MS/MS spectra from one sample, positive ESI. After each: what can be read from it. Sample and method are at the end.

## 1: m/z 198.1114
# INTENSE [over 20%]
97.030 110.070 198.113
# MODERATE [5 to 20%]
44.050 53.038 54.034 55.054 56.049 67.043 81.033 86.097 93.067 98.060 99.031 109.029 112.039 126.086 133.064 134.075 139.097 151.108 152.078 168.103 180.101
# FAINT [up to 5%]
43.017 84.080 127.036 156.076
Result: Tentative composition C10H16NO3+. A better scan would help confirm this. Some main peaks are unassigned, so the spectrum may be mixed. Retention 1753 s.

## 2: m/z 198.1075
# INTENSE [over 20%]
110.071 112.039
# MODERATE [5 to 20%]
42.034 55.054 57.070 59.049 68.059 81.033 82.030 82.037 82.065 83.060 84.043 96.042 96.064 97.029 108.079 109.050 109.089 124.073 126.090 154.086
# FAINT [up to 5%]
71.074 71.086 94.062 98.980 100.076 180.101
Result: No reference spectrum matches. Candidate ion formulas, none certain: C5H16N3O5+ (score 0.17, explains 74%). By mass alone: 110.071 C5H8N3+, 82.065 C5H8N+, 57.070 C4H9+, 55.054 C4H7+, 42.034 C2H4N+. Commonly read as 110.071 (histidine immonium), though other structures fit. Retention 1751 s.

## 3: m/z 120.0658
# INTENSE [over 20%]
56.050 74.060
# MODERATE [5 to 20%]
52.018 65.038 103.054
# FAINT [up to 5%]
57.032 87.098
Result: [M+H]+ of C4H9NO3; a weak lead is threonine, CC(O)C(N)C(=O)O or something close to it. Retention 1687 s.
Possible structures for C4H9NO3 [M+H]+ (probability): threonine, CC(O)C(N)C(=O)O, p=0.36; N-(1,2-dihydroxypropyl)formamide, CC(O)C(O)NC=O, p=0.04; none of these, p=0.60
Fragment ions: 52.018 C3H2N+ (loss of CH8O3); 56.050 C3H6N+ (loss of CH2O2 + H2O); 74.060 C3H8NO+ (loss of CH2O2)

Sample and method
Source: Homo sapiens
Mass spectrometer: 6545 Q-TOF LC/MS
This injection: dose: 20 uL injection
Data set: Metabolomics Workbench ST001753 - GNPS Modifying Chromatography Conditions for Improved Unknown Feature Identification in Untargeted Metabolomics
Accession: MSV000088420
